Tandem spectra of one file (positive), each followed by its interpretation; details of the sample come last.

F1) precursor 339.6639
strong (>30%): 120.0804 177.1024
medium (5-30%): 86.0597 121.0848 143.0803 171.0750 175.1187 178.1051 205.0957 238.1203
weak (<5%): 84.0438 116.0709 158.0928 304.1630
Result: Small ions: 86.0597 C4H8NO+. RT 1.0 min.

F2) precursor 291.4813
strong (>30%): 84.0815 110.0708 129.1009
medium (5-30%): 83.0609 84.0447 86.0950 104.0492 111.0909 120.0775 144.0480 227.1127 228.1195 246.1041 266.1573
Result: Small ions: 84.0447 C4H6NO+. RT 1.0 min.

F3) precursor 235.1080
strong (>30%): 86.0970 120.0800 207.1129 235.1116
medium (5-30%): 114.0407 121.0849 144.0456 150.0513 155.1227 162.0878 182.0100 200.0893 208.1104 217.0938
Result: Losses from the precursor: CO to 207.1129, C3H9NO2 to 144.0456. RT 1.1 min.

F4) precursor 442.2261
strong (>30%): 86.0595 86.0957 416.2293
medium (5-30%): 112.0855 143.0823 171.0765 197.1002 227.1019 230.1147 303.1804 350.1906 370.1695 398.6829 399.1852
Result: Small ions: 171.0765 C7H11N2O3+, 86.0957 C5H12N+, 86.0595 C4H8NO+. RT 1.1 min.

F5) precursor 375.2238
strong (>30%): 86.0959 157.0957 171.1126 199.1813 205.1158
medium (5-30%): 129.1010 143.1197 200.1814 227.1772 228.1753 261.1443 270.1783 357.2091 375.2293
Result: Ion formula probably C16H31N4O6+. This scan alone may not settle the call. RT 1.1 min.

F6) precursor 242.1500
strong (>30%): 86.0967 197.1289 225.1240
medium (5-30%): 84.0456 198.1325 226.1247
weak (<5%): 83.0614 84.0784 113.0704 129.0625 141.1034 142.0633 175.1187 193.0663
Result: Ion formula C11H20N3O3+; adduct and structure open. This scan alone may not settle the call. RT 1.1 min.

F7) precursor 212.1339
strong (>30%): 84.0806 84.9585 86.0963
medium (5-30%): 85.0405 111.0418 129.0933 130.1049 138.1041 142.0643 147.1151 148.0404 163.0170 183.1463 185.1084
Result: No annotation. RT 1.1 min.

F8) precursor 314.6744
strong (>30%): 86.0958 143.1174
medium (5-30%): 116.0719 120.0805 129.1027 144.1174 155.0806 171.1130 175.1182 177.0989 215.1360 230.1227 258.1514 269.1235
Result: Small ions: 86.0958 C5H12N+. RT 1.1 min.

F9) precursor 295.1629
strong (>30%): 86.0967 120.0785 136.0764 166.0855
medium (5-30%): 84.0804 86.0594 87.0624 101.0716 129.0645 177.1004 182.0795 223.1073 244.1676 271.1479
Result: Ion formula probably C13H24N2NaO4+. This ion alone may not settle the call. (p = 0.56). RT 1.2 min.
Peak formulas, by exact mass: m/z 84.0804 C5H10N+ | m/z 86.0594 C4H8NO+ | m/z 86.0967 C5H12N+ | m/z 101.0716 C4H9N2O+ | m/z 136.0764 C8H10NO+ | m/z 166.0855 C9H12NO2+ | m/z 177.1004 C8H14N2NaO+

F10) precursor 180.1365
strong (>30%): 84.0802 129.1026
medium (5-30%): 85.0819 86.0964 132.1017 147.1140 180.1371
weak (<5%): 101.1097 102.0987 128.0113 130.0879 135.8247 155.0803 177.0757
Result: Small ions: 86.0964 C5H12N+, 84.0802 C5H10N+. RT 1.2 min.

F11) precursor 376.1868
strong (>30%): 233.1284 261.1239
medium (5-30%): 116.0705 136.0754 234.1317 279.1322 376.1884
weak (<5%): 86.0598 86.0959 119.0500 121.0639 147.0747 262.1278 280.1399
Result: Likely Pro-Tyr-Pro, O=C(NC(Cc1ccc(O)cc1)C(=O)N1CCCC1C(=O)O)C1CCCN1 or a close isomer (C19H25N3O5, [M+H]+). (p = 0.73). RT 1.2 min.
Candidates for C19H25N3O5 [M+H]+, with the chance of each: Pro-Tyr-Pro, O=C(NC(Cc1ccc(O)cc1)C(=O)N1CCCC1C(=O)O)C1CCCN1 (0.73) | something else (0.27)
Peak formulas, by exact mass: m/z 116.0705 C5H10NO2+ | m/z 136.0754 C8H10NO+ | m/z 233.1284 C13H17N2O2+ | m/z 376.1884 C19H26N3O5+ (precursor)

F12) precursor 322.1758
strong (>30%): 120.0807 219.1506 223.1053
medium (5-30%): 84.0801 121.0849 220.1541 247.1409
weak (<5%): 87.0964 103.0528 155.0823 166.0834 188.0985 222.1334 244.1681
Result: Tentatively Val-Phe-Gly, CC(C)C(N)C(=O)NC(Cc1ccccc1)C(=O)NCC(=O)O or a related isomer (C16H23N3O4, [M+H]+). This scan alone may not settle the call. (p = 0.54). RT 1.2 min.
Candidates for C16H23N3O4 [M+H]+, with the chance of each: Val-Phe-Gly, CC(C)C(N)C(=O)NC(Cc1ccccc1)C(=O)NCC(=O)O (0.54) | Phe-Val-Gly, CC(C)C(NC(=O)C(N)Cc1ccccc1)C(=O)NCC(=O)O (0.03) | something else (0.43)
Peak formulas, by exact mass: m/z 84.0801 C5H10N+

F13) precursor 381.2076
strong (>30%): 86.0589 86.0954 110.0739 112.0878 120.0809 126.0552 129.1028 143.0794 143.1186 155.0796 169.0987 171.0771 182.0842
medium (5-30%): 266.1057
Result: Small ions: 126.0552 C6H8NO2+. RT 1.2 min.

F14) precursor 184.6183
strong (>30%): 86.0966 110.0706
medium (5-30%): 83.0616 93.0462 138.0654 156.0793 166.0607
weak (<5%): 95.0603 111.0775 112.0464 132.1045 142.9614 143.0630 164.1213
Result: No confident match or formula. RT 1.2 min.

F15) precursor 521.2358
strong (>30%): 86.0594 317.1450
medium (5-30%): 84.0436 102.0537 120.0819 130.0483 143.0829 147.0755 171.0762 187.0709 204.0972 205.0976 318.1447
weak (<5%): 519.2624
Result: C23H33N6O8+; most likely C23H32N6O8 as [M+H]+. No structure assigned. (p = 0.83). RT 1.3 min.
Candidates for C23H32N6O8 [M+H]+, with the chance of each: NCC(=O)NC(Cc1ccccc1)C(=O)N1CC(O)CC1C(=O)NCC(=O)NC(CCC(N)=O)C(=O)O (in silico) (0.21) | something else (0.79)
Peak formulas, by exact mass: m/z 84.0436 C4H6NO+ | m/z 86.0594 C4H8NO+ | m/z 147.0755 C5H11N2O3+ | m/z 171.0762 C7H11N2O3+ | m/z 187.0709 C7H11N2O4+ | m/z 204.0972 C7H14N3O4+ | m/z 205.0976 C11H13N2O2+ | m/z 317.1450 C12H21N4O6+ | m/z 318.1447 C16H20N3O4+

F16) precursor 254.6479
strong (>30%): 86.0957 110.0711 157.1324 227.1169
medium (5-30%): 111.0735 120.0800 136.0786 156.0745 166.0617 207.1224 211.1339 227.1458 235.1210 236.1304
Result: Unassigned. RT 1.3 min.

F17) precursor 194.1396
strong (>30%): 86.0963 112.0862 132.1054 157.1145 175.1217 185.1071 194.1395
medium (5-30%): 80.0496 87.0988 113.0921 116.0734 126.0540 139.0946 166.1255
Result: Ion formula probably C8H20NO4+. This scan alone may not settle the call. Some main peaks are unassigned, so the spectrum may be mixed. RT 1.3 min.

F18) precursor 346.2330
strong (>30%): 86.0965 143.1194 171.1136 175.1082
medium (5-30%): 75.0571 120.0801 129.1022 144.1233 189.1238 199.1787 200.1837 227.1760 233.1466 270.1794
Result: Ion formula probably C16H32N3O5+. This scan alone may not settle the call. (p = 0.80). RT 1.3 min.
Candidates for C16H31N3O5 [M+H]+, with the chance of each: Ile-Ile-Thr, CCC(C)C(N)C(=O)NC(C(=O)NC(C(=O)O)C(C)O)C(C)CC (0.08) | Leu-Ile-Thr, CCC(C)C(NC(=O)C(N)CC(C)C)C(=O)NC(C(=O)O)C(C)O (0.04) | Leu-Leu-Thr, CC(C)CC(N)C(=O)NC(CC(C)C)C(=O)NC(C(=O)O)C(C)O (0.03) | CCC(C)C(NC(=O)C(N)CC(C)C)C(=O)NC(CCO)C(=O)O (in silico) (0.03) | something else (0.82)
Peak formulas, by exact mass: m/z 86.0965 C5H12N+ | m/z 129.1022 C6H13N2O+ | m/z 175.1082 C7H15N2O3+ | m/z 189.1238 C8H17N2O3+

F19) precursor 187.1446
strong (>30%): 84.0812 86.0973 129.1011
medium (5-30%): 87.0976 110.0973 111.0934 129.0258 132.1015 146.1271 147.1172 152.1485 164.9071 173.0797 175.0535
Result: C9H19N2O2+; most likely C9H18N2O2 as [M+H]+. No structure assigned. This scan alone may not settle the call. (p = 0.71). RT 1.3 min.
Peak formulas, by exact mass: m/z 84.0812 C5H10N+ | m/z 129.1011 C6H13N2O+ loss of C3H6O | m/z 132.1015 C6H14NO2+ loss of C3H5N

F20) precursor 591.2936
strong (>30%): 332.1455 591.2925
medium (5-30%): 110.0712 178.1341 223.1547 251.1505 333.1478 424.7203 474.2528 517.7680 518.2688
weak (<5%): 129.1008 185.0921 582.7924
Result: Small ions: 110.0712 C5H8N3+. RT 1.3 min.

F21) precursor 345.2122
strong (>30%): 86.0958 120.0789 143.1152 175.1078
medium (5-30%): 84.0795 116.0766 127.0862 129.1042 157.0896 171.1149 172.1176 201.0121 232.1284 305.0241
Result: Ion formula probably C15H29N4O5+. This scan alone may not settle the call. (p = 0.82). RT 1.3 min.
Peak formulas, by exact mass: m/z 86.0958 C5H12N+ | m/z 127.0862 C6H11N2O+ | m/z 175.1078 C7H15N2O3+ | m/z 232.1284 C9H18N3O4+

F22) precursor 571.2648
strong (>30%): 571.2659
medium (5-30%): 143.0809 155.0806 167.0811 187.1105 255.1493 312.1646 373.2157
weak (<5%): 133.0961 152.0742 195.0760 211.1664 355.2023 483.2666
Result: Small ions: 167.0811 C8H11N2O2+, 143.0809 C6H11N2O2+. RT 1.3 min.

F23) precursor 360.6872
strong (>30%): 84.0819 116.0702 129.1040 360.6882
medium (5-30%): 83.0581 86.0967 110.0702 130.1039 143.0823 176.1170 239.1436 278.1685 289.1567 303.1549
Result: Small ions: 116.0702 C5H10NO2+, 86.0967 C5H12N+. RT 1.4 min.

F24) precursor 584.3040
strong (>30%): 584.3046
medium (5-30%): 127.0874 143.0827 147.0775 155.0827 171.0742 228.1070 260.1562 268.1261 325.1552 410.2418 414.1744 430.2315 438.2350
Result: C25H42N7O9+; most likely C25H41N7O9 as [M+H]+. No structure assigned. This scan alone may not settle the call. (p = 0.75). RT 1.4 min.
Peak formulas, by exact mass: m/z 171.0742 C5H9N5O2+• | m/z 228.1070 C7H18NO7+ | m/z 260.1562 C20H20+• | m/z 414.1744 C19H28NO9+ | m/z 584.3046 C25H42N7O9+ (precursor)

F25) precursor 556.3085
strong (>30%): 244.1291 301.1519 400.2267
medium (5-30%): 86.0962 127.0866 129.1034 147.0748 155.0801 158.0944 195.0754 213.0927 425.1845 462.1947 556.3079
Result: C24H42N7O8+; most likely C24H41N7O8 as [M+H]+. No structure assigned. This scan alone may not settle the call. (p = 0.89). RT 1.4 min.
Peak formulas, by exact mass: m/z 86.0962 C5H12N+ | m/z 127.0866 C6H11N2O+ | m/z 155.0801 C5H9N5O+• | m/z 195.0754 C9H11N2O3+ | m/z 556.3079 C24H42N7O8+ (precursor)

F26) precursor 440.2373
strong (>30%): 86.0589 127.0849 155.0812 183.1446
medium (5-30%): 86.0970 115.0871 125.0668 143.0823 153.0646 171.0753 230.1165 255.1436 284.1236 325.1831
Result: Ion formula probably C25H34N3O2S+. This scan alone may not settle the call. RT 1.4 min.

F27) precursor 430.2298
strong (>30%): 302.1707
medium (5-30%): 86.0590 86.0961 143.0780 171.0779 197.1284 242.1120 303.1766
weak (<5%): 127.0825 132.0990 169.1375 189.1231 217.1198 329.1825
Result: C18H32N5O7+; most likely C18H31N5O7 as [M+H]+. No structure assigned. This scan alone may not settle the call. (p = 0.93). RT 1.4 min.
Candidates for C18H31N5O7 [M+H]+, with the chance of each: CC(C)CC(NC(=O)CN)C(=O)N1CC(O)CC1C(=O)NCC(=O)NC(C)C(=O)O (in silico) (0.08) | CCC(C)C(NC(=O)CN)C(=O)N1CC(O)CC1C(=O)NCC(=O)NC(C)C(=O)O (in silico) (0.03) | something else (0.89)
Peak formulas, by exact mass: m/z 86.0590 C4H8NO+ | m/z 86.0961 C5H12N+ | m/z 171.0779 C10H9N3+• | m/z 189.1231 C8H17N2O3+ | m/z 197.1284 C10H17N2O2+ | m/z 302.1707 C13H24N3O5+

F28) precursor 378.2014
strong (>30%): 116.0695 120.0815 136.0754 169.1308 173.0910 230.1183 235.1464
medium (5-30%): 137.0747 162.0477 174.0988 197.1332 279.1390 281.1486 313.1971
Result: C19H28N3O5+; most likely C19H27N3O5 as [M+H]+. No structure assigned. This scan alone may not settle the call. (p = 0.78). RT 1.4 min.
Candidates for C19H27N3O5 [M+H]+, with the chance of each: Val-Tyr-Pro, CC(C)C(N)C(=O)NC(Cc1ccc(O)cc1)C(=O)N1CCCC1C(=O)O (0.21) | Tyr-Val-Pro, CC(C)C(NC(=O)C(N)Cc1ccc(O)cc1)C(=O)N1CCCC1C(=O)O (0.14) | something else (0.65)
Peak formulas, by exact mass: m/z 116.0695 C5H10NO2+ | m/z 136.0754 C8H10NO+ | m/z 173.0910 C7H13N2O3+ | m/z 281.1486 C14H21N2O4+ loss of C5H7NO

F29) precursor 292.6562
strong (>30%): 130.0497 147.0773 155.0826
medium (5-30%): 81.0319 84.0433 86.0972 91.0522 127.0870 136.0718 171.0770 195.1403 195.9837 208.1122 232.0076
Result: Not annotated. RT 1.4 min.

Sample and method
Organism listed for the study: Homo sapiens
Instrument: maXis
Study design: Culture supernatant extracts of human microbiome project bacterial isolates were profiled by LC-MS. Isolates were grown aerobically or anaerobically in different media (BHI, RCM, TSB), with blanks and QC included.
Material: culture supernatant
Medium: brain heart infusion broth
Extract: SPE, 100% methanol elution
Strain: Actinomyces sp. F0338
Setting: aerobic
Method: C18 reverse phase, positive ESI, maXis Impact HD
Dataset: HMP cultures full set
Keywords: bacteria, cultures, gut
